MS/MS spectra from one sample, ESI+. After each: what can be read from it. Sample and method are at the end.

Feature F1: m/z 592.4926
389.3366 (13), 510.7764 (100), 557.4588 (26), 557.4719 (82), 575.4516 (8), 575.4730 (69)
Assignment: Tentative composition C36H66NO5+. This ion alone may not settle the call. It comes off at 2.3 min.

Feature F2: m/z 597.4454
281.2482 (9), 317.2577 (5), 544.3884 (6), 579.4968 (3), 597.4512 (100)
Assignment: Tentative composition C36H62NaO5+. This ion alone may not settle the call. It comes off at 2.7 min.

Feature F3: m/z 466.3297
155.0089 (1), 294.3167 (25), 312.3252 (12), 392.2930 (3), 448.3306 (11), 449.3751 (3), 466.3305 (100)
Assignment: Ion C23H49NO6P+, likely [M+H]+ of C23H48NO6P; structure open. This scan alone may not settle the call. It comes off at 2.8 min.
Peak formulas, by exact mass: 466.3305 = precursor | 392.2930 = C20H43NO4P+ (C3H6O2 lost) | 294.3167 = C20H40N+ (C3H9O6P lost)

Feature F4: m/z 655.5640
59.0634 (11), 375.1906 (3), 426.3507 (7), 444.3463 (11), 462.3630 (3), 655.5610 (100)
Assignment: Tentative composition C38H75N2O6+. This ion alone may not settle the call. It comes off at 2.8 min.

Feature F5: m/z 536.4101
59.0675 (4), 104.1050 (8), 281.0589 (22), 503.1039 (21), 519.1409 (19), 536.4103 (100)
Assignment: Likely siloxane background ion. This scan alone may not settle the call. It comes off at 3.0 min.

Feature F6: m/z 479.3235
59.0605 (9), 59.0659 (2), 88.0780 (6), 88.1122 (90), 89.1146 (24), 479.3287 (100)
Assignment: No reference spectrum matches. No formula scored well. By mass alone: 88.1122 C5H14N+, 59.0605 C2H7N2+. It comes off at 3.2 min.

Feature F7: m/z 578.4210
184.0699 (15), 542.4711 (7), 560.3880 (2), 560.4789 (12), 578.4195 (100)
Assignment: Tentative composition C30H61NO7P+. This scan alone may not settle the call. It comes off at 3.4 min.

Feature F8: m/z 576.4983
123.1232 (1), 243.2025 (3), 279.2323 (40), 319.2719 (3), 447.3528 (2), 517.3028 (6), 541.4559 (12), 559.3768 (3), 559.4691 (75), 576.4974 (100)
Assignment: Tentative composition C36H66NO4+. This scan alone may not settle the call. It comes off at 3.7 min.

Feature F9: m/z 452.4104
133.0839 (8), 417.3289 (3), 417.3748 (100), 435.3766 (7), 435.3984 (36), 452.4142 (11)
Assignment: Tentative composition C28H54NO3+. It comes off at 3.9 min.
Peak formulas, by exact mass: 452.4142 = precursor | 417.3748 = C28H49O2+ (H2O + NH3 lost)

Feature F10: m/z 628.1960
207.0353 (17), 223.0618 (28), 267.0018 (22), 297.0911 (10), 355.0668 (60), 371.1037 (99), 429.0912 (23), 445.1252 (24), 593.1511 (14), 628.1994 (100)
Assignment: Likely siloxane background ion. It comes off at 3.9 min.

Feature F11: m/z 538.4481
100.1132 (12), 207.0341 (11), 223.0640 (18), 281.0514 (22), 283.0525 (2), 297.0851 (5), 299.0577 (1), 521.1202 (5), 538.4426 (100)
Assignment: Likely siloxane background ion. It comes off at 4.0 min.

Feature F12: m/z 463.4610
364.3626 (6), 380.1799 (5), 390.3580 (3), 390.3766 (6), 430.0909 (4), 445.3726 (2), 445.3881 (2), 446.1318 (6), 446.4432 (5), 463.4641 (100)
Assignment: Tentative composition C30H59N2O+. It comes off at 4.4 min.

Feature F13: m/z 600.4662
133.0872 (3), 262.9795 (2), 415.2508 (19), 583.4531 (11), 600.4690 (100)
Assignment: Tentative composition C30H66NO10+. It comes off at 4.5 min.

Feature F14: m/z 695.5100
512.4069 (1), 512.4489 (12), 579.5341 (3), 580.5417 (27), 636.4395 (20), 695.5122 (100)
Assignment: The ion is C37H73N2NaO6P+. Likely class: Sphingolipids. It comes off at 4.5 min.
Peak formulas, by exact mass: 695.5122 = precursor | 636.4395 = C34H64NNaO6P+ (C3H9N lost)

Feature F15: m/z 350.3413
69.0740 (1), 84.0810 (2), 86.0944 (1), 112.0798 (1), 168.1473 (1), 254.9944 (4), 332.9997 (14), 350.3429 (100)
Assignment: Tentative composition C23H44NO+. The call may need more than this one scan. It comes off at 4.7 min.

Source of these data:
Method: positive mode
Run type: pooled QC
Title: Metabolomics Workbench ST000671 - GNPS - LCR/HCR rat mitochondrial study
